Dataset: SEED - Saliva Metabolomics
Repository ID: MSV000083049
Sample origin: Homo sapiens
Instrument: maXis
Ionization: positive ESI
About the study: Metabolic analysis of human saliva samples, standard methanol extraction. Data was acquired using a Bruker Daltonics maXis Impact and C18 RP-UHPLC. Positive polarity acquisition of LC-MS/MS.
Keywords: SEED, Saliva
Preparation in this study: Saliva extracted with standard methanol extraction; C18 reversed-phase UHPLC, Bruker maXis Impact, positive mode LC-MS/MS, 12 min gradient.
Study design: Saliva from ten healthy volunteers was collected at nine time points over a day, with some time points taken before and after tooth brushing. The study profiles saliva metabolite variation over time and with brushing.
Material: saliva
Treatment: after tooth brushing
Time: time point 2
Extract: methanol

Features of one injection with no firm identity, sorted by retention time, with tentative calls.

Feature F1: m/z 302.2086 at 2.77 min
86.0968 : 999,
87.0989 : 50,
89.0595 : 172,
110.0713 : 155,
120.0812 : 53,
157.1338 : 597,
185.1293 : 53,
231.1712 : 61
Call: Tentatively Ala-Ile-Val, CCC(C)C(NC(=O)C(C)N)C(=O)NC(C(=O)O)C(C)C or a related isomer (C14H27N3O4, [M+H]+).
Candidates for C14H27N3O4 [M+H]+, with the chance of each: Ala-Ile-Val, CCC(C)C(NC(=O)C(C)N)C(=O)NC(C(=O)O)C(C)C, p=0.55 | Ala-Leu-Val, CC(C)CC(NC(=O)C(C)N)C(=O)NC(C(=O)O)C(C)C, p=0.06 | something else, p=0.39
Peaks: 86.0968: C5H12N+ | 110.0713: C5H8N3+ | 120.0812: C8H10N+ | 157.1338: C8H17N2O+ | 185.1293: C9H17N2O2+ | 231.1712: C11H23N2O3+

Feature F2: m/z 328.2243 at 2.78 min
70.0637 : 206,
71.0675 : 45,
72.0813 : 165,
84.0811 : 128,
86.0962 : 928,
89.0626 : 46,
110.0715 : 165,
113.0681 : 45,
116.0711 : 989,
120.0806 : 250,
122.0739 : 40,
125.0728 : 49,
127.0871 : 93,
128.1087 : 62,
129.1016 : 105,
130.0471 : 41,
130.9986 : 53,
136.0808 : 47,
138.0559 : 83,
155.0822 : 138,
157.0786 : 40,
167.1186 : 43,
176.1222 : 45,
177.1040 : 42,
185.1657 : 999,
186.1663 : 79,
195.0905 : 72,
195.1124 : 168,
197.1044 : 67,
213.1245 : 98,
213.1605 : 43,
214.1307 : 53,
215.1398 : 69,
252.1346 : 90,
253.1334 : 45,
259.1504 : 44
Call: Tentatively Leu-Val-Pro, CC(C)CC(N)C(=O)NC(C(=O)N1CCCC1C(=O)O)C(C)C or a related isomer (C16H29N3O4, [M+H]+).
Candidates for C16H29N3O4 [M+H]+, with the chance of each: Ile-Val-Pro, CCC(C)C(N)C(=O)NC(C(=O)N1CCCC1C(=O)O)C(C)C, p=0.10 | Val-Ile-Pro, CCC(C)C(NC(=O)C(N)C(C)C)C(=O)N1CCCC1C(=O)O, p=0.08 | Leu-Val-Pro, CC(C)CC(N)C(=O)NC(C(=O)N1CCCC1C(=O)O)C(C)C, p=0.06 | Val-Leu-Pro, CC(C)CC(NC(=O)C(N)C(C)C)C(=O)N1CCCC1C(=O)O, p=0.04 | something else, p=0.72
Peaks: 72.0813: C4H10N+ | 84.0811: C5H10N+ | 86.0962: C5H12N+ | 110.0715: C5H8N3+ | 116.0711: C5H10NO2+ | 120.0806: C8H10N+ | 127.0871: C6H11N2O+ | 129.1016: C6H13N2O+ | 138.0559: C7H8NO2+ | 155.0822: C7H11N2O2+ | 167.1186: C9H15N2O+ | 185.1657: C10H21N2O+ | 195.1124: C10H15N2O2+ | 213.1245: C10H17N2O3+ | 213.1605: C11H21N2O2+ | 215.1398: C10H19N2O3+

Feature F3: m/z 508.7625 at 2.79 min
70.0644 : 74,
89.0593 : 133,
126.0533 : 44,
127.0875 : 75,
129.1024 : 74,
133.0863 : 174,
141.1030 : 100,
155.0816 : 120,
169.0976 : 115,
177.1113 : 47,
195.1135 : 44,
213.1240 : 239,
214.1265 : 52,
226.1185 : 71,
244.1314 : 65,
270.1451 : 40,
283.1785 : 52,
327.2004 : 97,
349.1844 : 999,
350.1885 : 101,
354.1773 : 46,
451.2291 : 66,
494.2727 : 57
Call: Fragments with one fitting formula: 155.0816 C7H11N2O2+, 141.1030 C7H13N2O+, 129.1024 C6H13N2O+, 127.0875 C6H11N2O+, 89.0593 C4H9O2+, 70.0644 C4H8N+.

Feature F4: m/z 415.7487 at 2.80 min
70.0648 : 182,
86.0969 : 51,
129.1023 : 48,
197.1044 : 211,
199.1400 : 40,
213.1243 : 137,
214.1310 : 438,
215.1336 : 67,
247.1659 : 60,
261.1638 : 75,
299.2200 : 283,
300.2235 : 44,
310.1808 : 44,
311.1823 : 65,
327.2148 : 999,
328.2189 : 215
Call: Fragments with one fitting formula: 86.0969 C5H12N+, 70.0648 C4H8N+.

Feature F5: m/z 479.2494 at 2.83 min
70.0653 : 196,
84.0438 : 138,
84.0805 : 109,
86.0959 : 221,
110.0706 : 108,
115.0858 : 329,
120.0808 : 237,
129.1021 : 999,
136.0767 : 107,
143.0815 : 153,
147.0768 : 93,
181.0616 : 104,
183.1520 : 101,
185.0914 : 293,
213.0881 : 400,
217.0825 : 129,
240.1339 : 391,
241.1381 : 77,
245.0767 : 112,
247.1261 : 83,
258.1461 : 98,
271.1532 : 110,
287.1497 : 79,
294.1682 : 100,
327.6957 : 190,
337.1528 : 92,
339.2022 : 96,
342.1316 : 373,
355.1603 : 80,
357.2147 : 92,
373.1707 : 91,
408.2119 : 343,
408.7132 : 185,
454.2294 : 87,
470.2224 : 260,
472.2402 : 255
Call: Tentative composition C23H35N4O7+. The call may need more than this one scan.
Peaks: 70.0653: C4H8N+ | 84.0438: C4H6NO+ | 84.0805: C5H10N+ | 86.0959: C5H12N+ | 110.0706: C5H8N3+ | 115.0858: C5H11N2O+ | 120.0808: C8H10N+ | 129.1021: C6H13N2O+ | 136.0767: C8H10NO+ | 143.0815: C6H11N2O2+ | 147.0768: C5H11N2O3+ | 181.0616: C8H9N2O3+ | 185.0914: C8H13N2O3+ | 213.0881: C9H13N2O4+ | 217.0825: C8H13N2O5+ | 240.1339: C11H18N3O3+ | 245.0767: C9H13N2O6+ | 271.1532: C14H23O5+ | 339.2022: C16H27N4O4+ | 355.1603: C15H23N4O6+ | 373.1707: C15H25N4O7+ | 408.2119: C20H30N3O6+

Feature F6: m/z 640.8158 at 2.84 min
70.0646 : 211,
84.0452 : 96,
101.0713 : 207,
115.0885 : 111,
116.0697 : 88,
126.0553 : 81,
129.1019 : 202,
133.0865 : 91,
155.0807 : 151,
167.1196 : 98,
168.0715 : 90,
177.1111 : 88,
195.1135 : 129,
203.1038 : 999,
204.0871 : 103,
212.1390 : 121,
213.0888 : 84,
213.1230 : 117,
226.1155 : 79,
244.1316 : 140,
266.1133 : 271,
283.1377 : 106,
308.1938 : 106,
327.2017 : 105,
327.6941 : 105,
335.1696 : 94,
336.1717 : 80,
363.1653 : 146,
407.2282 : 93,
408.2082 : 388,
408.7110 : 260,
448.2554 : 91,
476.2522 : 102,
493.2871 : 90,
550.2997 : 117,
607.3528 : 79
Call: Fragments with one fitting formula: 126.0553 C6H8NO2+, 101.0713 C4H9N2O+, 84.0452 C4H6NO+, 70.0646 C4H8N+.

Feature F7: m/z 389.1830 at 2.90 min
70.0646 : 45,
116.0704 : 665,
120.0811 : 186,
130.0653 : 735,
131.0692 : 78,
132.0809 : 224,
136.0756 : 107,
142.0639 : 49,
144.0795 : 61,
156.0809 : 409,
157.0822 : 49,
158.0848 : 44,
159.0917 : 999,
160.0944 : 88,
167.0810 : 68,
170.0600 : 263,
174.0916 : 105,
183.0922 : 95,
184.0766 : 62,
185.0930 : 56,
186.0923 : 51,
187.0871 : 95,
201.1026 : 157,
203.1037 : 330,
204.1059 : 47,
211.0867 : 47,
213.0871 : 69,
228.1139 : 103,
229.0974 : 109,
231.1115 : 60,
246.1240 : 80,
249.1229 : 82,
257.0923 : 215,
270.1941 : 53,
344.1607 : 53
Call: [M+H]+ of C19H24N4O5; probably NC(Cc1c[nH]c2ccccc12)C(=O)NC(CO)C(=O)N1CCCC1C(=O)O or a near isomer. Class: Carboxylic acids and derivatives.
Candidates for C19H24N4O5 [M+H]+, with the chance of each: NC(Cc1c[nH]c2ccccc12)C(=O)NC(CO)C(=O)N1CCCC1C(=O)O, p=0.78 | something else, p=0.22
Peaks: 70.0646: C4H8N+ | 116.0704: C5H10NO2+ | 120.0811: C8H10N+ | 130.0653: C9H8N+ | 132.0809: C9H10N+ | 136.0756: C8H10NO+ | 156.0809: C11H10N+ | 159.0917: C10H11N2+ | 167.0810: C8H11N2O2+ | 170.0600: C11H8NO+ | 174.0916: C11H12NO+ | 183.0922: C12H11N2+ | 184.0766: C12H10NO+ | 185.0930: C8H13N2O3+ | 186.0923: C12H12NO+ | 187.0871: C11H11N2O+ | 201.1026: C12H13N2O+ | 203.1037: C8H15N2O4+ | 211.0867: C13H11N2O+ | 213.0871: C9H13N2O4+ | 228.1139: C13H14N3O+ | 229.0974: C13H13N2O2+ | 246.1240: C13H16N3O2+ | 249.1229: C13H17N2O3+ | 257.0923: C14H13N2O3+ | 344.1607: C18H22N3O4+

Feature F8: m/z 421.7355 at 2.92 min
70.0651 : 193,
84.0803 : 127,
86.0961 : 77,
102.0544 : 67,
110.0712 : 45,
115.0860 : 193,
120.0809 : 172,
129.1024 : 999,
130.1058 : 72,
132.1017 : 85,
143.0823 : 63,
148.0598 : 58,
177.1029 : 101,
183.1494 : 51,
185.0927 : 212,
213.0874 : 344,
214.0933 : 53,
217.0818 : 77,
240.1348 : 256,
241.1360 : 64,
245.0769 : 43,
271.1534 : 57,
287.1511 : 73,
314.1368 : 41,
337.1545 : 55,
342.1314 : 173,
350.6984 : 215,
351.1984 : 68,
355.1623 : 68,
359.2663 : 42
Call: Fragments with one fitting formula: 129.1024 C6H13N2O+, 120.0809 C8H10N+, 115.0860 C5H11N2O+, 102.0544 C4H8NO2+, 86.0961 C5H12N+, 84.0803 C5H10N+, 70.0651 C4H8N+.

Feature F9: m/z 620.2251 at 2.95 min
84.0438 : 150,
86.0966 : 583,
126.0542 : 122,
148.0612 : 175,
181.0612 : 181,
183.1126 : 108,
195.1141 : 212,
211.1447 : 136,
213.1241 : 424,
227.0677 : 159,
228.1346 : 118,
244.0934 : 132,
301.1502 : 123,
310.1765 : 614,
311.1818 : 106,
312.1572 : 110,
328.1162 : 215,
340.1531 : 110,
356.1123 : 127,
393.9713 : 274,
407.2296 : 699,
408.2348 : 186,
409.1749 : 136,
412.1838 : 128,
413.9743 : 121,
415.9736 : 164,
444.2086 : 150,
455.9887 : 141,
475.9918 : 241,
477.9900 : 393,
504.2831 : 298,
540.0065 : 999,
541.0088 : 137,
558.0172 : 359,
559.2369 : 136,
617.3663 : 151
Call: Fragments with one fitting formula: 86.0966 C5H12N+, 84.0438 C4H6NO+.

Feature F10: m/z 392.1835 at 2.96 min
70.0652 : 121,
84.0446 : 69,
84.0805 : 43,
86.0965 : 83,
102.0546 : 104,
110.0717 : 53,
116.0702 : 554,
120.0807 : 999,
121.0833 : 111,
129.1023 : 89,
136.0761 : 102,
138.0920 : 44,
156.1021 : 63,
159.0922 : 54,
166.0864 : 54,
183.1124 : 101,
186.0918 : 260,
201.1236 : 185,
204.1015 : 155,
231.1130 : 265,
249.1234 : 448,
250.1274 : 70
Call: [M+H]+ of C19H25N3O6; probably Glu-Phe-Pro, NC(CCC(=O)O)C(=O)NC(Cc1ccccc1)C(=O)N1CCCC1C(=O)O or a near isomer. Class: Carboxylic acids and derivatives.
Candidates for C19H25N3O6 [M+H]+, with the chance of each: Glu-Phe-Pro, NC(CCC(=O)O)C(=O)NC(Cc1ccccc1)C(=O)N1CCCC1C(=O)O, p=0.73 | Phe-Glu-Pro, NC(Cc1ccccc1)C(=O)NC(CCC(=O)O)C(=O)N1CCCC1C(=O)O, p=0.04 | something else, p=0.23
Peaks: 70.0652: C4H8N+ | 84.0446: C4H6NO+ | 84.0805: C5H10N+ | 86.0965: C5H12N+ | 102.0546: C4H8NO2+ | 110.0717: C5H8N3+ | 116.0702: C5H10NO2+ | 120.0807: C8H10N+ | 129.1023: C6H13N2O+ | 136.0761: C8H10NO+ | 138.0920: C8H12NO+ | 156.1021: C8H14NO2+ | 159.0922: C10H11N2+ | 166.0864: C9H12NO2+ | 183.1124: C9H15N2O2+ | 186.0918: C12H12NO+ | 201.1236: C9H17N2O3+ | 204.1015: C12H14NO2+ | 231.1130: C13H15N2O2+ | 249.1234: C13H17N2O3+

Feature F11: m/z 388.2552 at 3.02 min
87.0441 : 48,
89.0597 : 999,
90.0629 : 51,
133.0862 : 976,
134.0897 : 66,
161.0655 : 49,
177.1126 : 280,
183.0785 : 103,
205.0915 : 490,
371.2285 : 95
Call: Likely Octaethylene glycol, OCCOCCOCCOCCOCCOCCOCCOCCO (C16H34O9, [M+NH4]+). Class: Organooxygen compounds.
Candidates for C16H34O9 [M+NH4]+, with the chance of each: Octaethylene glycol, OCCOCCOCCOCCOCCOCCOCCOCCO, p=0.87 | something else, p=0.13
Peaks: 87.0441: C4H7O2+ | 89.0597: C4H9O2+ (piece *CCOCCO) | 371.2285: C16H35O9+

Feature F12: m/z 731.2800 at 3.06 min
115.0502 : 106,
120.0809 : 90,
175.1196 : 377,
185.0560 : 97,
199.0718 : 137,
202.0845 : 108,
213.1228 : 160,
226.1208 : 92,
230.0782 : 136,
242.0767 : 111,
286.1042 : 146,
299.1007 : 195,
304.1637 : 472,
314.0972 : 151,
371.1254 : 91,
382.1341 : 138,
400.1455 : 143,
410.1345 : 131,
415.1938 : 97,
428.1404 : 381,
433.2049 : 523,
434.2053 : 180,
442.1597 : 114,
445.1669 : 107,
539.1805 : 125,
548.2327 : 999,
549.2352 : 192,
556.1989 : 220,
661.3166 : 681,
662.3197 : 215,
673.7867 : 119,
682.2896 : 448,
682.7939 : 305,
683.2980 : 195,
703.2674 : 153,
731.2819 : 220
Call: Fragments with one fitting formula: 120.0809 C8H10N+, 115.0502 C4H7N2O2+.

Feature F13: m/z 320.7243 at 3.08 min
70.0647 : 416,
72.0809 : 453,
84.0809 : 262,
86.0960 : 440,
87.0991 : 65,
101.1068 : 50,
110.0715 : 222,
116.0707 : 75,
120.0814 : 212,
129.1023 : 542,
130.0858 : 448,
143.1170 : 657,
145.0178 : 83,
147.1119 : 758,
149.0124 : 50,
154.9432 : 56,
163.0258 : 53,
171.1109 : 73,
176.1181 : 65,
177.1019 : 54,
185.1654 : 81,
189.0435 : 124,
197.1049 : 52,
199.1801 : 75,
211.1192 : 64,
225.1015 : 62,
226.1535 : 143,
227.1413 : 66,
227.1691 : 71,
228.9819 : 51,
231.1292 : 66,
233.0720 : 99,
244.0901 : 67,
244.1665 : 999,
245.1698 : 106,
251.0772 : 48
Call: Fragments with one fitting formula: 120.0814 C8H10N+, 116.0707 C5H10NO2+, 86.0960 C5H12N+, 84.0809 C5H10N+, 72.0809 C4H10N+, 70.0647 C4H8N+.

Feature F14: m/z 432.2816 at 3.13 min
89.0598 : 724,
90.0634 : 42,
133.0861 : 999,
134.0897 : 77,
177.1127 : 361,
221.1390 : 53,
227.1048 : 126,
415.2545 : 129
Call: Likely Nonaethylene glycol, OCCOCCOCCOCCOCCOCCOCCOCCOCCO (C18H38O10, [M+NH4]+). Class: Organooxygen compounds.
Candidates for C18H38O10 [M+NH4]+, with the chance of each: Nonaethylene glycol, OCCOCCOCCOCCOCCOCCOCCOCCOCCO, p=0.87 | something else, p=0.13
Peaks: 89.0598: C4H9O2+ (piece *CCOCCO) | 221.1390: C10H21O5+ (piece *CCOCCOCCOCCOCCO) | 415.2545: C18H39O10+

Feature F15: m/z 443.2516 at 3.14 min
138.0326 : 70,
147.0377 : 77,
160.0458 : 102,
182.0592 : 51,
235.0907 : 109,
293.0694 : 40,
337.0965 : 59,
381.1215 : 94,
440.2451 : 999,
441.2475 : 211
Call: Tentative composition C20H35N4O7+. This scan alone may not settle the call. Some main peaks are unassigned, so the spectrum may be mixed.

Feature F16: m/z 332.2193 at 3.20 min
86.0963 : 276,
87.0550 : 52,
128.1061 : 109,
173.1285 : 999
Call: Tentatively Ser-Ile-Leu, CCC(C)C(NC(=O)C(N)CO)C(=O)NC(CC(C)C)C(=O)O or a related isomer (C15H29N3O5, [M+H]+).
Candidates for C15H29N3O5 [M+H]+, with the chance of each: Ser-Ile-Ile, CCC(C)C(NC(=O)C(NC(=O)C(N)CO)C(C)CC)C(=O)O, p=0.16 | Ser-Ile-Leu, CCC(C)C(NC(=O)C(N)CO)C(=O)NC(CC(C)C)C(=O)O, p=0.10 | Ser-Leu-Leu, CC(C)CC(NC(=O)C(CC(C)C)NC(=O)C(N)CO)C(=O)O, p=0.04 | Ser-Leu-Ile, CCC(C)C(NC(=O)C(CC(C)C)NC(=O)C(N)CO)C(=O)O, p=0.04 | something else, p=0.66
Peaks: 86.0963: C5H12N+ | 87.0550: C3H7N2O+ | 128.1061: C7H14NO+ | 173.1285: C8H17N2O2+
